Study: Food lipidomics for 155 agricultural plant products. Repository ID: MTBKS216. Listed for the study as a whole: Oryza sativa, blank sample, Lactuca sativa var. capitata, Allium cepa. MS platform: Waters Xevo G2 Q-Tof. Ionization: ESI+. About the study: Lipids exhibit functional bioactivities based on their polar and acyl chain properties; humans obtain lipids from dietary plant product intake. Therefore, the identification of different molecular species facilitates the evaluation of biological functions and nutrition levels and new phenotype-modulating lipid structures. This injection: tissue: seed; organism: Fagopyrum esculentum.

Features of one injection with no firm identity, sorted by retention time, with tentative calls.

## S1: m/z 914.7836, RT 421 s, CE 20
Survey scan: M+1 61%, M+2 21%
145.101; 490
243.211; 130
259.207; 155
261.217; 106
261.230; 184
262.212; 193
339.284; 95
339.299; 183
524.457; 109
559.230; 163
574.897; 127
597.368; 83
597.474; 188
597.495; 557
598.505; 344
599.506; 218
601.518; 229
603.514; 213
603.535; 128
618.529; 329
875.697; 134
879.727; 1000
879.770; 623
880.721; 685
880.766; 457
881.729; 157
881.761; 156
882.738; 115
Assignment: Tentative composition C57H104NO7+. A better scan would help confirm this.

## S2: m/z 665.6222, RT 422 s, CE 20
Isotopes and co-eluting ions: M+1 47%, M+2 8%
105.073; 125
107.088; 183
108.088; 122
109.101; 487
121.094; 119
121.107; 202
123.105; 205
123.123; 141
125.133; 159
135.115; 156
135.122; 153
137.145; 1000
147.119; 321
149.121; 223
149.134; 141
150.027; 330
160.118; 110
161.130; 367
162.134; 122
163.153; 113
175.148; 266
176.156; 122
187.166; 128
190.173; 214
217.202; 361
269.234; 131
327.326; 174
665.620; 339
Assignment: Low-mass fragments fit 125.133 C9H17+.

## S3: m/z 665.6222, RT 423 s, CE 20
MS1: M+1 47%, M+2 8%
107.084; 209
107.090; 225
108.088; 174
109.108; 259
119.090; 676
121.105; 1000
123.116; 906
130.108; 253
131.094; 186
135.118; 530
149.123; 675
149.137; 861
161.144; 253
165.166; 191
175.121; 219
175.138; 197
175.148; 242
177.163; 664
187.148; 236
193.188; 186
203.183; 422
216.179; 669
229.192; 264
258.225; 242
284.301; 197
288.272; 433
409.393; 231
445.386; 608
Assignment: Low-mass fragments fit 135.118 C10H15+.

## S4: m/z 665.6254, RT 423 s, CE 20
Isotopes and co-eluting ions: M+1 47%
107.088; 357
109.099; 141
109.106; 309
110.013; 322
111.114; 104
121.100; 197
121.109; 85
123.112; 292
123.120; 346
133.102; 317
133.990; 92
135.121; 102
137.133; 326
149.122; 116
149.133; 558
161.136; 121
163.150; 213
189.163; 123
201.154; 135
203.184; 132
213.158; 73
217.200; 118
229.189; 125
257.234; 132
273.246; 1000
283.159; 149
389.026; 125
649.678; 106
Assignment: Low-mass fragments fit 149.133 C11H17+, 137.133 C10H17+.

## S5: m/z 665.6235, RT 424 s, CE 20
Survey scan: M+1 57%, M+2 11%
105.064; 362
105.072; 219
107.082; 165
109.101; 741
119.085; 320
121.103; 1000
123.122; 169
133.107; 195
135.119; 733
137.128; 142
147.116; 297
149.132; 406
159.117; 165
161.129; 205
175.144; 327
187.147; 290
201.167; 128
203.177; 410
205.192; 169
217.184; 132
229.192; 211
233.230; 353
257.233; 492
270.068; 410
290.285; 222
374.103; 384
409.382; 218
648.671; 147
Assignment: Low-mass fragments fit 159.117 C12H15+, 109.101 C8H13+.

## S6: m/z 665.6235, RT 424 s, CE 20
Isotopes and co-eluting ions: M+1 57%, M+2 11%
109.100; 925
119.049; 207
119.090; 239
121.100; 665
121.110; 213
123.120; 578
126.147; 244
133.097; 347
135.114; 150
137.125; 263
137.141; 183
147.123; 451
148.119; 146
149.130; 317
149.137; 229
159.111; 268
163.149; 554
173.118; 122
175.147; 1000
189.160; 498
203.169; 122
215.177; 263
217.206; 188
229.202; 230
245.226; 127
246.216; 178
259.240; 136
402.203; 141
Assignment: Fragment formulas: 259.240 C19H31+, 175.147 C13H19+, 163.149 C12H19+, 121.100 C9H13+, 119.049 C8H7O+, 109.100 C8H13+. Tentative composition C46H81O2+. Some main peaks are unassigned, so the spectrum may be mixed.

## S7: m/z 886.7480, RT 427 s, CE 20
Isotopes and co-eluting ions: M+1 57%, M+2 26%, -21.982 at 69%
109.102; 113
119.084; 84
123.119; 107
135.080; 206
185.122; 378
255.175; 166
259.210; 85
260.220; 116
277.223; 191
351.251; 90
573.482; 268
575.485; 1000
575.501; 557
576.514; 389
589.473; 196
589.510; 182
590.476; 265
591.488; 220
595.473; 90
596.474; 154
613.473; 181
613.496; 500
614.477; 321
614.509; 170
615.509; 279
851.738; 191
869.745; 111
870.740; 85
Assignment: Ion formula C55H100NO7+; adduct and structure open. A better scan would help confirm this.

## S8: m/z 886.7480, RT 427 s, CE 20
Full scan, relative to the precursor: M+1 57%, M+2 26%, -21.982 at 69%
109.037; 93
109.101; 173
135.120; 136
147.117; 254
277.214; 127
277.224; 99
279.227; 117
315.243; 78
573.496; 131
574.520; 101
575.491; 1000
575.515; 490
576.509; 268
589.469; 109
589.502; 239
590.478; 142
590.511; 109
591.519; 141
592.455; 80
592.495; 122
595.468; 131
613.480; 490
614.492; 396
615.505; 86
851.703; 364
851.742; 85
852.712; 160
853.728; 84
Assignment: Assigned ions: 613.480 C39H65O5+, 575.491 C33H67O7+, 147.117 C11H15+. Tentative composition C55H100NO7+.

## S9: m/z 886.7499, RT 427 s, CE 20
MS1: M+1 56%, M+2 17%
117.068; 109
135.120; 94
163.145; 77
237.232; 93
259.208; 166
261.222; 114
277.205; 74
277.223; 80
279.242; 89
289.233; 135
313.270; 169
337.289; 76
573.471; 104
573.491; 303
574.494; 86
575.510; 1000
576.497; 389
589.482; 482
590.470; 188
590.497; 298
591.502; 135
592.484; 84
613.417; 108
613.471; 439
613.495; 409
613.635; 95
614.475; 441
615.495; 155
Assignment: Peaks explained: 614.475 C38H64NO5+, 589.482 C37H65O5+. Tentative composition C55H100NO7+.

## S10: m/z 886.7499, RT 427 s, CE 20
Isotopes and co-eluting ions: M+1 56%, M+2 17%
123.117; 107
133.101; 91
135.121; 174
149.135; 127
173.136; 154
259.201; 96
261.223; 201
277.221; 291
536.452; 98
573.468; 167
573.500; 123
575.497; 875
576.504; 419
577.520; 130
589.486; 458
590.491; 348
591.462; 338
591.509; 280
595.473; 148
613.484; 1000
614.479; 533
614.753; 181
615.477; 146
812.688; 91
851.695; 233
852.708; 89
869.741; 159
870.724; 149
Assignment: Fragment formulas: 614.479 C38H64NO5+, 613.484 C39H65O5+, 589.486 C37H65O5+, 576.504 C36H66NO4+. Tentative composition C55H100NO7+.

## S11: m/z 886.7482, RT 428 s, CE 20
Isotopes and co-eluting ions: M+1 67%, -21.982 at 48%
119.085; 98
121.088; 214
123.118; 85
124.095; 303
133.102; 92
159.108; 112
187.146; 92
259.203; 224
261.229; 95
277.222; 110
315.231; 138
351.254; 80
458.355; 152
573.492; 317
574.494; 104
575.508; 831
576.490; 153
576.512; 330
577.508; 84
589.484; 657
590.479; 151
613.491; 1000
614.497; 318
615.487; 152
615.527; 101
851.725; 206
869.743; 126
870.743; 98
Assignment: Assigned ions: 590.479 C36H64NO5+, 589.484 C37H65O5+, 575.508 C37H67O4+, 573.492 C37H65O4+. Tentative composition C55H100NO7+.

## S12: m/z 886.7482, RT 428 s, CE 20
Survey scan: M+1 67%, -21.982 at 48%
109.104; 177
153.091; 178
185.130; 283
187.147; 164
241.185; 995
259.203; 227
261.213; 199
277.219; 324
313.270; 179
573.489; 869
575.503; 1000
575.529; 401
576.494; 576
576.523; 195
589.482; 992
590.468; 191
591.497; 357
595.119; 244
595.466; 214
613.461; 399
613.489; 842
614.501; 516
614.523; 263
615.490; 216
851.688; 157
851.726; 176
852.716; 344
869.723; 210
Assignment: Mass differences fit NH3 to 869.723. Fragment formulas: 589.482 C37H65O5+, 575.503 C37H67O4+. Tentative composition C55H100NO7+.

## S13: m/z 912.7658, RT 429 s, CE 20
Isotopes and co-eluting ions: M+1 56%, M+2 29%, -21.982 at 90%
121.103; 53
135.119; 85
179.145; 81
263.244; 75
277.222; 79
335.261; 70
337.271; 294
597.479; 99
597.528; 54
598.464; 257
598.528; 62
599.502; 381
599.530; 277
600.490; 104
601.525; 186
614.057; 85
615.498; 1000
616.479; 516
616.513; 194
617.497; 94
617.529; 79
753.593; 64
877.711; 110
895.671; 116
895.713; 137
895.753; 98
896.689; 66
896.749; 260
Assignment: Ion formula C57H102NO7+; adduct and structure open. A better scan would help confirm this.

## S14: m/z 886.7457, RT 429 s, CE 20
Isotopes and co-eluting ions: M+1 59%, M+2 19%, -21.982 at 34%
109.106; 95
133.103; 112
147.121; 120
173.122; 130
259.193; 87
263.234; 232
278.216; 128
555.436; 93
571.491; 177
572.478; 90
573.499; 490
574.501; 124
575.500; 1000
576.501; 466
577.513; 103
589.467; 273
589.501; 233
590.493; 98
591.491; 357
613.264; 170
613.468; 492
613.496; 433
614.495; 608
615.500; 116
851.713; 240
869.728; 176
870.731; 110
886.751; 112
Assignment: Mass differences fit H2O + NH3 to 851.713. Ion formula C55H100NO7+; adduct and structure open. A better scan would help confirm this.

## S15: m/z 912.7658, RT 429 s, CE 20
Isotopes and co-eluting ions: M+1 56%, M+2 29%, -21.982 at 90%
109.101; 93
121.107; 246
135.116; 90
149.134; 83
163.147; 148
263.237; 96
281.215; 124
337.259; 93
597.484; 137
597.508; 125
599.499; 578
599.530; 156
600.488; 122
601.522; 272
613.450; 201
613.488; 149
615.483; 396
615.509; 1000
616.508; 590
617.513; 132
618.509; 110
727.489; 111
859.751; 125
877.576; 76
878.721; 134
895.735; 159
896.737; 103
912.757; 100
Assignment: Mass differences fit NH3 to 895.735. Ion formula C57H102NO7+; adduct and structure open. A better scan would help confirm this.
